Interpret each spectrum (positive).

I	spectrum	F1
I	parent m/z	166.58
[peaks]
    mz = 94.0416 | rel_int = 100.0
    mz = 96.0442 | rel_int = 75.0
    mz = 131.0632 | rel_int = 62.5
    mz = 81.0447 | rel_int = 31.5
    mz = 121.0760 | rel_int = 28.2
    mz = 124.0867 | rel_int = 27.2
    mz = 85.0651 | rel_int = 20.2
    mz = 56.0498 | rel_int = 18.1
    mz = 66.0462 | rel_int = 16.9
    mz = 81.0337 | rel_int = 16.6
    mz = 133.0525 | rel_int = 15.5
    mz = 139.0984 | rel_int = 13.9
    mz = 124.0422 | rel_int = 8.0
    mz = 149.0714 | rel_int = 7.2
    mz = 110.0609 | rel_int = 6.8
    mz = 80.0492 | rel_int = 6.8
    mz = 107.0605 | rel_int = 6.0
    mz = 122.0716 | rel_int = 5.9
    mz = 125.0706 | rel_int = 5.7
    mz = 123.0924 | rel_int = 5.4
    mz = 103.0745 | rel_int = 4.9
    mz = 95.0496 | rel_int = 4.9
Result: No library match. No confident formula. Elutes at 362 s.

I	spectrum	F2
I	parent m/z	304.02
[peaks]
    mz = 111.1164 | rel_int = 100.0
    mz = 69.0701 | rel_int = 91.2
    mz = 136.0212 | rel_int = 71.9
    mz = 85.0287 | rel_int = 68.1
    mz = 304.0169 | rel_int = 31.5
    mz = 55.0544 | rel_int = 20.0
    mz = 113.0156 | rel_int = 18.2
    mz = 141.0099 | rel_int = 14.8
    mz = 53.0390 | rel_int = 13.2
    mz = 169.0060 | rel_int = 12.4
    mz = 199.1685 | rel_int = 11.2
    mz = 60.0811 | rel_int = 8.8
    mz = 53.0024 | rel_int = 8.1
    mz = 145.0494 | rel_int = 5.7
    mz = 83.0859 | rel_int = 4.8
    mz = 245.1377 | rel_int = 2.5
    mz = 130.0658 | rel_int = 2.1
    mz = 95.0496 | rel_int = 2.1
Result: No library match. No confident formula. Low-mass fragments fit 145.0494 C6H9O4+, 85.0287 C4H5O2+, 69.0701 C5H9+, 60.0811 C3H10N+, 55.0544 C4H7+, 53.0390 C4H5+. Elutes at 362 s.

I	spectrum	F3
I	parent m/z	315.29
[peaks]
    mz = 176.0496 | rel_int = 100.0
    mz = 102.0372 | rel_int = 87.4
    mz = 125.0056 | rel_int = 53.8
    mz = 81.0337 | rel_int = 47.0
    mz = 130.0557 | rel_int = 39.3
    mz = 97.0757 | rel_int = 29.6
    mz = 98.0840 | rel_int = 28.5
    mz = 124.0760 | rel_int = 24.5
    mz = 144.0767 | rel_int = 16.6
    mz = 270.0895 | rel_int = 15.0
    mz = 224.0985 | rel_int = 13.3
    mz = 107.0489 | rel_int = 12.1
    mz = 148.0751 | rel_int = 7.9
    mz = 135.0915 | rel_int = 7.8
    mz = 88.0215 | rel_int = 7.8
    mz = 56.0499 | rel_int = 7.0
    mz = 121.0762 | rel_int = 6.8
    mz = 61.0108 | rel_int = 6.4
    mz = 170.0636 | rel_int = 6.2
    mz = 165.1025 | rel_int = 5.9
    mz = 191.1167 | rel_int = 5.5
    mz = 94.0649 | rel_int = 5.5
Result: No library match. No confident formula. Low-mass fragments fit 107.0489 C7H7O+, 97.0757 C5H9N2+, 94.0649 C6H8N+, 81.0337 C5H5O+, 56.0499 C3H6N+. Elutes at 361 s.

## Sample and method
Source: Homo sapiens
MS platform: Q Exactive
Material: urine
Extract: chloroform/methanol/water (1:3:1)
Method: pHILIC, Q Exactive, positive mode MS/MS
Smoking: NonSmoker
Clinical group: resistant hypertension patients
Dataset: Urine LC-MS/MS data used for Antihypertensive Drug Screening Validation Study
